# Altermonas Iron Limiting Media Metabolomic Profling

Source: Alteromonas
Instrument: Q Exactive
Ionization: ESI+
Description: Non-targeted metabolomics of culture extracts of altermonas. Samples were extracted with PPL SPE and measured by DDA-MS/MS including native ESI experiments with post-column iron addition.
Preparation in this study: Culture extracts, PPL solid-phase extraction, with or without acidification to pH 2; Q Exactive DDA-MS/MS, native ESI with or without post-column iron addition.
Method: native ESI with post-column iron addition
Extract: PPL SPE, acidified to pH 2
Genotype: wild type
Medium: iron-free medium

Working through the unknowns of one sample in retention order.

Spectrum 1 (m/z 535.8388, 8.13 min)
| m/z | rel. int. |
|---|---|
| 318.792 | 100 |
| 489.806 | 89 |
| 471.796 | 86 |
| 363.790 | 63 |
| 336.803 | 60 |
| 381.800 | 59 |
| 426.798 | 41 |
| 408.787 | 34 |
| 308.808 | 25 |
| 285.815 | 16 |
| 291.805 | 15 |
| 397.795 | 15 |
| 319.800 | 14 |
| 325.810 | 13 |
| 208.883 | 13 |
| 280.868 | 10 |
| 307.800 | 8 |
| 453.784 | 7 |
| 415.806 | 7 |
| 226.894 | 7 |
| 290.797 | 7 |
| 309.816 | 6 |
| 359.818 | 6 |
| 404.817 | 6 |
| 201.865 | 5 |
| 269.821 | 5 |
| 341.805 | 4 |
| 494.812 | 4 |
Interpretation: Likely inorganic or metal-containing ion. (p = 0.80)

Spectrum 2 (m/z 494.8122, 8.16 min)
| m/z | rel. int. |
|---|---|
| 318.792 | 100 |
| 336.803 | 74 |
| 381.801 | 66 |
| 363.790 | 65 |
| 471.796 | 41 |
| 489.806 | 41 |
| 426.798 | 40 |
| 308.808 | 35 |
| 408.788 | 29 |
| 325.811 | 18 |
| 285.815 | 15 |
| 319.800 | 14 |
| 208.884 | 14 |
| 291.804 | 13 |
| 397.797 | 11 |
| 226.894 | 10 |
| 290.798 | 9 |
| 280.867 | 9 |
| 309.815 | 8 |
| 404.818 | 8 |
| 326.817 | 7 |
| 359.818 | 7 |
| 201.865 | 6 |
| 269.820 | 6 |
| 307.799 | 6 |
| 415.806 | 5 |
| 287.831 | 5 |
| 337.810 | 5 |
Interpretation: Likely inorganic or metal-containing ion. (p = 0.80)

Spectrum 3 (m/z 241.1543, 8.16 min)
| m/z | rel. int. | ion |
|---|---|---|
| 241.155 | 100 | C12H21N2O3+ (precursor) |
| 100.076 | 74 | C5H10NO+ |
| 181.134 | 46 | C10H17N2O+ (loss of C2H4O2) |
| 209.129 | 22 | C11H17N2O2+ (loss of CH4O) |
| 98.061 | 16 | C5H8NO+ |
| 128.071 | 13 | C6H10NO2+ |
| 213.160 | 11 | C11H21N2O2+ (loss of CO) |
| 195.113 | 8 | C10H15N2O2+ (loss of C2H6O) |
| 209.095 | 4 |  |
| 195.149 | 4 | C11H19N2O+ (loss of CH2O2) |
| 125.071 | 4 | C6H9N2O+ |
| 86.097 | 4 | C5H12N+ |
| 114.092 | 3 | C6H12NO+ |
| 200.149 | 3 |  |
| 153.138 | 3 | C9H17N2+ (loss of C3H4O3) |
| 223.108 | 3 |  |
| 181.097 | 3 |  |
Interpretation: Ion C12H21N2O3+, likely [M+H]+ of C12H20N2O3; structure open. Likely class: Carboxylic acids and derivatives. (p = 0.86).
Chance of each structure for C12H20N2O3 [M+H]+: Gallaecimonamide B, COC12CCCN1C(=O)C(CC(C)C)NC2=O: 0.21 | Methylcordysinin A, COC1CCC2C(=O)NC(CC(C)C)C(=O)N12: 0.13 | something else: 0.66

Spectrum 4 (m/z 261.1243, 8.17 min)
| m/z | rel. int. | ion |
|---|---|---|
| 120.081 | 100 | C8H10N+ |
| 261.124 | 84 | C14H17N2O3+ (precursor) |
| 136.076 | 22 | C8H10NO+ |
| 86.061 | 20 | C4H8NO+ |
| 215.118 | 20 | C13H15N2O+ (loss of CH2O2) |
| 86.097 | 15 | C5H12N+ |
| 187.123 | 11 | C12H15N2+ (loss of C2H2O3) |
| 197.128 | 11 |  |
| 233.129 | 11 | C13H17N2O2+ (loss of CO) |
| 107.049 | 9 | C7H7O+ |
| 114.055 | 7 | C5H8NO2+ |
| 243.113 | 6 | C14H15N2O2+ (loss of H2O) |
| 233.164 | 5 |  |
| 188.144 | 5 |  |
| 155.082 | 5 | C7H11N2O2+ |
| 216.138 | 4 |  |
| 98.061 | 3 |  |
Interpretation: [M+H]+ of C14H16N2O3; probably cyclo(-L-Phe-D-6-Hyp), O=C1C(Cc2ccccc2)N=C(O)C2(O)CCCN12 or a near isomer. Likely class: Carboxylic acids and derivatives. (p = 0.71).
Chance of each structure for C14H16N2O3 [M+H]+: cyclo(Phe-4-Hyp), O=C1C(Cc2ccccc2)N=C(O)C2CC(O)CN12: 0.30 | cyclo(-L-Phe-D-6-Hyp), O=C1C(Cc2ccccc2)N=C(O)C2(O)CCCN12: 0.22 | O=C1NC(Cc2ccccc2)C(=O)N2CCC(O)C12: 0.08 | 3S-hydroxylcyclo(S-Pro-S-Phe), O=C1NC(Cc2ccccc2)C(=O)N2C(O)CCC12: 0.06 | something else: 0.34

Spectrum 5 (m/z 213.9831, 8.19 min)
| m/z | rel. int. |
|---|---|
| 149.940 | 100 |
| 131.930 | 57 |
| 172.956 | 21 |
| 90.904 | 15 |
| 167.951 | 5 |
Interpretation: Likely inorganic or metal-containing ion. (p = 0.80)

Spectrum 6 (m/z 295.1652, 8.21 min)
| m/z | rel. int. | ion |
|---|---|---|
| 136.076 | 100 | C8H10NO+ |
| 86.097 | 66 | C5H12N+ |
| 295.165 | 11 | C15H23N2O4+ (precursor) |
| 182.082 | 9 | C9H12NO3+ |
| 119.050 | 8 | C8H7O+ |
| 120.081 | 6 | C8H10N+ |
| 231.112 | 6 | C13H15N2O2+ (loss of C2H8O2) |
| 91.055 | 6 | C7H7+ |
| 165.055 | 5 | C9H9O3+ |
| 118.042 | 5 |  |
Interpretation: [M+H]+ of C15H22N2O4; probably Ile-Tyr, CCC(C)C(N)C(=O)NC(Cc1ccc(O)cc1)C(=O)O or a near isomer. Likely class: Carboxylic acids and derivatives. (p = 0.76).
Chance of each structure for C15H22N2O4 [M+H]+: H-Leu-Tyr-OH, CC(C)CC(N)C(=O)NC(Cc1ccc(O)cc1)C(=O)O: 0.30 | Ile-Tyr, CCC(C)C(N)C(=O)NC(Cc1ccc(O)cc1)C(=O)O: 0.06 | H-Tyr-Leu-OH, CC(C)CC(NC(=O)C(N)Cc1ccc(O)cc1)C(=O)O: 0.06 | something else: 0.58

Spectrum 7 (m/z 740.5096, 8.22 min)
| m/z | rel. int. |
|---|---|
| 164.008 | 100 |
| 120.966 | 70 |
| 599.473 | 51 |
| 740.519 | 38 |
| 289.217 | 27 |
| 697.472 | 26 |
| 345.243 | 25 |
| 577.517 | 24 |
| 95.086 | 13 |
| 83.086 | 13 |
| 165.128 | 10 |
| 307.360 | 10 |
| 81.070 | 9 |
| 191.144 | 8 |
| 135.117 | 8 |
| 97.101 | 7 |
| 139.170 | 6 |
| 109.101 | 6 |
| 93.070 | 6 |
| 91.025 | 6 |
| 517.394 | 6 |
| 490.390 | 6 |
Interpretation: A weak lead: PE 34:2, C39H74NO8P, [M+Na]+. What was isolated is the M+2 isotope of that ion. (p = 0.54)

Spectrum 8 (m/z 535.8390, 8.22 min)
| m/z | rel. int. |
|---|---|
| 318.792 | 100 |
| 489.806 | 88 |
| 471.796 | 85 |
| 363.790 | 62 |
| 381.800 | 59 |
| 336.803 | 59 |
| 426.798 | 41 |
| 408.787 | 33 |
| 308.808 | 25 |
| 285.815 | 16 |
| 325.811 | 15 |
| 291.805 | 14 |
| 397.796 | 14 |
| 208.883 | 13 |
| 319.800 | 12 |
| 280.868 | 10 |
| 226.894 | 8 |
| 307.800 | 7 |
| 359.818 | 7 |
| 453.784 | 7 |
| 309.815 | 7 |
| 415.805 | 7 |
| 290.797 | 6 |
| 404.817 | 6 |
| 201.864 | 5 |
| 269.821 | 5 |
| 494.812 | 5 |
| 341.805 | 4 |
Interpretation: Likely inorganic or metal-containing ion. (p = 0.80)
